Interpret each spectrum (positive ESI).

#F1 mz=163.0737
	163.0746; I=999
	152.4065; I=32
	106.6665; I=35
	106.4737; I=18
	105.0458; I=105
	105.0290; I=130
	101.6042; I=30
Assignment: Ion formula C10H11O2+; adduct and structure open. A better scan would help confirm this. tR 5.5 min.

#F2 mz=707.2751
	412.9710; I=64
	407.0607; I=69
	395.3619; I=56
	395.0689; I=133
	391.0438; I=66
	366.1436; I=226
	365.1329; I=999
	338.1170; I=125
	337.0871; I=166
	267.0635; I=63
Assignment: Best ion formula, uncertain: C40H44NaO10+. This ion alone may not settle the call. tR 6.5 min.

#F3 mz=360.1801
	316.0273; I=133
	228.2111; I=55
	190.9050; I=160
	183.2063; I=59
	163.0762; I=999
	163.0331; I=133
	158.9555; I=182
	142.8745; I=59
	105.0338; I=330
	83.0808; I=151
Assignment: Best ion formula, uncertain: C20H26NO5+. tR 8.5 min.
Peak assignments: 163.0762 C10H11O2+ | 105.0338 C7H5O+

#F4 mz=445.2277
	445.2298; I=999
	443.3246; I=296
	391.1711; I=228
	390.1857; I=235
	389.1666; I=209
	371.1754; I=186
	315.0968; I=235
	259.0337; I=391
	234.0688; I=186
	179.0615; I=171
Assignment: Best ion formula, uncertain: C20H39NaO7P+. This ion alone may not settle the call. tR 8.8 min.

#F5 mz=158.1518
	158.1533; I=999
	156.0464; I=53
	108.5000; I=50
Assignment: Best ion formula, uncertain: C9H20NO+. A better scan would help confirm this. tR 4.4 min.

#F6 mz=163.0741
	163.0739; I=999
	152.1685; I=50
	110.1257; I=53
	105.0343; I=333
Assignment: Best ion formula, uncertain: C10H11O2+. tR 4.3 min.
Possible structures for C10H10O2 [M+H]+ (probability): Allyl benzoate, C=CCOC(=O)c1ccccc1, p=34% | other, p=66%
Peak assignments: 163.0739 C10H11O2+ (precursor) | 105.0343 C7H5O+

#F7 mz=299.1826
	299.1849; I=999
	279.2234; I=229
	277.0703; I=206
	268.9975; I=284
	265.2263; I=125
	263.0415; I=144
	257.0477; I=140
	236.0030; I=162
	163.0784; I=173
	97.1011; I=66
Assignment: Small ions: 97.1011 C7H13+. No confident formula. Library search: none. tR 8.6 min.

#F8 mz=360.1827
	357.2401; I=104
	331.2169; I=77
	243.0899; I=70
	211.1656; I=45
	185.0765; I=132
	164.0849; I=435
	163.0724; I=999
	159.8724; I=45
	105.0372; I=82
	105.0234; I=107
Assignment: Best ion formula, uncertain: C20H26NO5+. A better scan would help confirm this. Much of the strong signal is not assigned to this ion. tR 6.5 min.

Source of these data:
Instrument: maXis
Sample: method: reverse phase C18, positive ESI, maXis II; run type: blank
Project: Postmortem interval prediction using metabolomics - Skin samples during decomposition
